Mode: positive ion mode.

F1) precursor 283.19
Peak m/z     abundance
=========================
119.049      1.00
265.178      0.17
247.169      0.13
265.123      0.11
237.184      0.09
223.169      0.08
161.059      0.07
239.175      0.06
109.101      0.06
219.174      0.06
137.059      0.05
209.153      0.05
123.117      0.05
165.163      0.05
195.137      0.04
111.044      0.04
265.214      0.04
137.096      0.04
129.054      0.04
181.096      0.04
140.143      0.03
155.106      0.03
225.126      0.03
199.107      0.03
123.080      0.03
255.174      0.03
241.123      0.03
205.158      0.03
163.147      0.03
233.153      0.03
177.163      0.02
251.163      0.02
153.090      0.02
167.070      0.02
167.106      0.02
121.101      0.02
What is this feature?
By mass alone: 109.101 C8H13+. It comes off at 369 s.

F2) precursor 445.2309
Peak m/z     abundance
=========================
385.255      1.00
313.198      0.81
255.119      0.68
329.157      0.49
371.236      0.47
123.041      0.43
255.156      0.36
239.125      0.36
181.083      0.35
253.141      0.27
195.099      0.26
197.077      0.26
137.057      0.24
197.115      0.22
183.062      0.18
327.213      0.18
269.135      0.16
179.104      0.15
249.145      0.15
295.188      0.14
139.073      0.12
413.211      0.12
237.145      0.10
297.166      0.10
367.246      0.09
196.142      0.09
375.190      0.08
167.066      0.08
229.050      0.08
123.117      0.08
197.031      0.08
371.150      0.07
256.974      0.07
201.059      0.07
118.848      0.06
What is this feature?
By mass alone: 123.117 C9H15+. It comes off at 372 s.

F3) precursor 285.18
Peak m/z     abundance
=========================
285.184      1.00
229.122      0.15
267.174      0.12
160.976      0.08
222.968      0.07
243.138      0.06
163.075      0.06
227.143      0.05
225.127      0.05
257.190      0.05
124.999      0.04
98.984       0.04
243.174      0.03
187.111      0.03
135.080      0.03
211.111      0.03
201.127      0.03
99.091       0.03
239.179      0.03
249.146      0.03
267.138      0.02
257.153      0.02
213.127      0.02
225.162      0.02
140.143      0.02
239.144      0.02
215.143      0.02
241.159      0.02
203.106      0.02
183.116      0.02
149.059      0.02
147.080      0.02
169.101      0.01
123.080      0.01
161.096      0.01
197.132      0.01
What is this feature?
By mass alone: 140.143 C9H18N+, 135.080 C9H11O+, 123.080 C8H11O+, 99.091 C5H11N2+. It comes off at 384 s.

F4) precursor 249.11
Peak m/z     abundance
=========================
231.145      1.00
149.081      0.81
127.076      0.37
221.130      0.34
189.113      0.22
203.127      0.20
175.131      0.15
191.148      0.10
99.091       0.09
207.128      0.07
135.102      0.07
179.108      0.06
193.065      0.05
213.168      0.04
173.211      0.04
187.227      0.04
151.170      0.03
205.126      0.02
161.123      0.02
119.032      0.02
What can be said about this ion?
By mass alone: 149.081 C6H13O4+, 127.076 C7H11O2+, 99.091 C5H11N2+. It comes off at 386 s.

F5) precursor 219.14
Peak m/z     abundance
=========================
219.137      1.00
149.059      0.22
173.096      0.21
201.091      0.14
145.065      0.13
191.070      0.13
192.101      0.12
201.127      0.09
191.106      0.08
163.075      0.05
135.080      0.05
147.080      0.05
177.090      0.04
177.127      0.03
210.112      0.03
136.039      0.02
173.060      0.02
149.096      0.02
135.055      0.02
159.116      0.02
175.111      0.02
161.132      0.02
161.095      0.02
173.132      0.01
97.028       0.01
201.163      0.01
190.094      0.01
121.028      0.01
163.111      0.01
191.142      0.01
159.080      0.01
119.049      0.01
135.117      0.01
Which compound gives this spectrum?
Not annotated. It comes off at 389 s.

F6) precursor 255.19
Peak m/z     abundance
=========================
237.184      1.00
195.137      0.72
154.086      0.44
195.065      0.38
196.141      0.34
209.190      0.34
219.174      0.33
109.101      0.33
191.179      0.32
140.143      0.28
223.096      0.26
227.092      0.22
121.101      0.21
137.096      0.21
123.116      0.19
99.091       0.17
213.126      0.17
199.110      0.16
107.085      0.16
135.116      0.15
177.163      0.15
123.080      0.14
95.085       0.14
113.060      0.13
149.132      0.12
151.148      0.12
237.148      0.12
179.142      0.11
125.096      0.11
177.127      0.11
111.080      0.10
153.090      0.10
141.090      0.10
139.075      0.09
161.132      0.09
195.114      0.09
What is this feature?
By mass alone: 151.148 C11H19+, 149.132 C11H17+, 140.143 C9H18N+, 135.116 C10H15+, 123.116 C9H15+, 121.101 C9H13+, 109.101 C8H13+, 107.085 C8H11+, 99.091 C5H11N2+, 95.085 C7H11+. It comes off at 393 s.

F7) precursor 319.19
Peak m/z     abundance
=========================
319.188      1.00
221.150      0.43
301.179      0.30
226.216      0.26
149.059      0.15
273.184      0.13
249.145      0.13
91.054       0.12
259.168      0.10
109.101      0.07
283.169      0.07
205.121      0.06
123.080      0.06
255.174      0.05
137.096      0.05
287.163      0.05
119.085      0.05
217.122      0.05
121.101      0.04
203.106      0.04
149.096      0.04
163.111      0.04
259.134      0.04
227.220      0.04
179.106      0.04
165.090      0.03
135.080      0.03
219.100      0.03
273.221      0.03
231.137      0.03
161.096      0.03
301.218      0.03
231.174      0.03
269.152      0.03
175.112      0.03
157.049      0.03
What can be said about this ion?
By mass alone: 157.049 C7H9O4+, 149.096 C10H13O+, 137.096 C9H13O+, 135.080 C9H11O+, 123.080 C8H11O+, 121.101 C9H13+, 119.085 C9H11+, 109.101 C8H13+, 91.054 C7H7+. Commonly read as 91.054 (benzyl or tropylium), though other structures fit. It comes off at 397 s.

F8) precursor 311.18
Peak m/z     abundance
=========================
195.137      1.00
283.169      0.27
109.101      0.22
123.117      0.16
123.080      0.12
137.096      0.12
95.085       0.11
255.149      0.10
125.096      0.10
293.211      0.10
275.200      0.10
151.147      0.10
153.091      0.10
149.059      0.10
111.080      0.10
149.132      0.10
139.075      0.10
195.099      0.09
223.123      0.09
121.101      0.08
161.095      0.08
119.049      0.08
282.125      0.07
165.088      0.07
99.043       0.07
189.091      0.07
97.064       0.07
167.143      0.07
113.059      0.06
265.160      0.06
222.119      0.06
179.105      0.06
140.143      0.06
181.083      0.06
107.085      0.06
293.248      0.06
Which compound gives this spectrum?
By mass alone: 167.143 C11H19O+, 151.147 C11H19+, 149.132 C11H17+, 140.143 C9H18N+, 139.075 C8H11O2+, 137.096 C9H13O+, 125.096 C8H13O+, 123.117 C9H15+, 123.080 C8H11O+, 121.101 C9H13+, 113.059 C6H9O2+, 111.080 C7H11O+, 109.101 C8H13+, 107.085 C8H11+, 95.085 C7H11+. It comes off at 403 s.

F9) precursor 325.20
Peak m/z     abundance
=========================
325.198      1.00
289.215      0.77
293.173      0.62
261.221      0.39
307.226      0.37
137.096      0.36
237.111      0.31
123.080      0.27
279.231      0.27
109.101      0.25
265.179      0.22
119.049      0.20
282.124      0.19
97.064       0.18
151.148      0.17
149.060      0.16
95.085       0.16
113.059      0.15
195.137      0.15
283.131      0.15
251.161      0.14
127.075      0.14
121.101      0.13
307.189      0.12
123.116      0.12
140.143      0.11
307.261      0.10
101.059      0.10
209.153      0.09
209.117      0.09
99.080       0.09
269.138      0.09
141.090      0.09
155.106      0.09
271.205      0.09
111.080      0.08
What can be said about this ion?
By mass alone: 155.106 C9H15O2+, 151.148 C11H19+, 140.143 C9H18N+, 137.096 C9H13O+, 127.075 C7H11O2+, 123.116 C9H15+, 123.080 C8H11O+, 121.101 C9H13+, 113.059 C6H9O2+, 109.101 C8H13+, 101.059 C5H9O2+, 97.064 C6H9O+, 95.085 C7H11+. It comes off at 403 s.

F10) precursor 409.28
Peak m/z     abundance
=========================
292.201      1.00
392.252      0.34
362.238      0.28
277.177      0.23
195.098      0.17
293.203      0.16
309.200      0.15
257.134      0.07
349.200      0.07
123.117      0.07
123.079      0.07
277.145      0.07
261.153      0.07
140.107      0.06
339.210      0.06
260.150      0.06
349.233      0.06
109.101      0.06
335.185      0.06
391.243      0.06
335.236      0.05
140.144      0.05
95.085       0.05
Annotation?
By mass alone: 140.107 C8H14NO+, 123.117 C9H15+, 109.101 C8H13+. It comes off at 405 s.

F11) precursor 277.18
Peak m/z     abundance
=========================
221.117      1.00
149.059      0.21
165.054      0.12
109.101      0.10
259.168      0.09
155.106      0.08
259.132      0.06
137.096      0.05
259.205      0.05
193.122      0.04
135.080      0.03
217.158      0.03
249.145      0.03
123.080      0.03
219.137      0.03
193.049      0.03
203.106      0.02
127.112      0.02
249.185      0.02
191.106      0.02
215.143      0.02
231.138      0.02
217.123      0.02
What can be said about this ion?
By mass alone: 155.106 C9H15O2+, 109.101 C8H13+. It comes off at 406 s.

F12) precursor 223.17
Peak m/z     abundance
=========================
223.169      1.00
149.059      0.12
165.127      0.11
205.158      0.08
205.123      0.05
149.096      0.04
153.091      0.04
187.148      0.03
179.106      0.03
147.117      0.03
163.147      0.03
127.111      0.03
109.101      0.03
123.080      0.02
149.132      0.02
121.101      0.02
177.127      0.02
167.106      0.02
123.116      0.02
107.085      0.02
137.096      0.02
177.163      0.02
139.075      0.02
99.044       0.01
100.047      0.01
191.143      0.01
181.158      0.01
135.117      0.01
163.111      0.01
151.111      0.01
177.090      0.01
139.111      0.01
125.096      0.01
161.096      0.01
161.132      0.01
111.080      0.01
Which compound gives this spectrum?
By mass alone: 165.127 C11H17O+, 163.147 C12H19+, 163.111 C11H15O+, 161.132 C12H17+, 151.111 C10H15O+, 149.132 C11H17+, 149.096 C10H13O+, 147.117 C11H15+, 137.096 C9H13O+, 135.117 C10H15+, 127.111 C8H15O+, 125.096 C8H13O+, 123.116 C9H15+, 123.080 C8H11O+, 121.101 C9H13+, 111.080 C7H11O+, 109.101 C8H13+, 107.085 C8H11+, 99.044 C5H7O2+. It comes off at 408 s.

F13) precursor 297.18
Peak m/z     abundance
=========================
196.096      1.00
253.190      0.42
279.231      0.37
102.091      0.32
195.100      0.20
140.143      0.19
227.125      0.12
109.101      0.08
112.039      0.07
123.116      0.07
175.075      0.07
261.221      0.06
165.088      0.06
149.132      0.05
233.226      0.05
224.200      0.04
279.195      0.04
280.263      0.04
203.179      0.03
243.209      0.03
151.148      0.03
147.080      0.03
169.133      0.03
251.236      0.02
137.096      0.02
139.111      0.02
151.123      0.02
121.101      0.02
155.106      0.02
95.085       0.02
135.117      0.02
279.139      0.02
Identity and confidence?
By mass alone: 149.132 C11H17+, 140.143 C9H18N+, 123.116 C9H15+, 112.039 C5H6NO2+, 109.101 C8H13+. It comes off at 411 s.

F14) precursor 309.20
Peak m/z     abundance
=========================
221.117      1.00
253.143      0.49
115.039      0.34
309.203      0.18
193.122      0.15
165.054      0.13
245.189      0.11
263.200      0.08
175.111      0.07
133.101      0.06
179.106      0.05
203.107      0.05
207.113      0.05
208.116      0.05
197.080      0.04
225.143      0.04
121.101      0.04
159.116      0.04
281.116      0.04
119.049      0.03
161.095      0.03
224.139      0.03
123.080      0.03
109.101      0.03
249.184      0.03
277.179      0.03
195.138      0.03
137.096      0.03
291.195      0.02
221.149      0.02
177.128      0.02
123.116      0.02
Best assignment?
By mass alone: 133.101 C10H13+. It comes off at 417 s.

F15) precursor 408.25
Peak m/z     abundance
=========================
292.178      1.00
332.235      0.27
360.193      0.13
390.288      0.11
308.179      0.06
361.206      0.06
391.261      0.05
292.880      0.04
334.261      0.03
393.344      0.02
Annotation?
No confident match or formula. It comes off at 420 s.

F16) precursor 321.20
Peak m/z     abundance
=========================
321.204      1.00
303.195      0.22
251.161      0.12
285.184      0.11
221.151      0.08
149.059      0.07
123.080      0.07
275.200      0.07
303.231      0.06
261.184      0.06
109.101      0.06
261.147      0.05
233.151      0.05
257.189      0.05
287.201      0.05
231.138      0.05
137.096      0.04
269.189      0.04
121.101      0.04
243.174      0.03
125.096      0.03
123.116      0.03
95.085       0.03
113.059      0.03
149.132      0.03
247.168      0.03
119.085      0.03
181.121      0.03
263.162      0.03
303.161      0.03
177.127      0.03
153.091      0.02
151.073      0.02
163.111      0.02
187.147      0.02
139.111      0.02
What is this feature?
By mass alone: 163.111 C11H15O+, 149.132 C11H17+, 139.111 C9H15O+, 137.096 C9H13O+, 125.096 C8H13O+, 123.116 C9H15+, 123.080 C8H11O+, 121.101 C9H13+, 119.085 C9H11+, 109.101 C8H13+, 95.085 C7H11+. It comes off at 421 s.

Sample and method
Organism or sample type: Homo sapiens
Instrument: LTQ Orbitrap Velos
Extract: MPLEx chloroform phase (lipids)
Time: 36 h
Treatment: mock infection
Material: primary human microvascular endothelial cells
Method: lipidomics, positive mode, HSS T3 column, LTQ Orbitrap Velos
Study: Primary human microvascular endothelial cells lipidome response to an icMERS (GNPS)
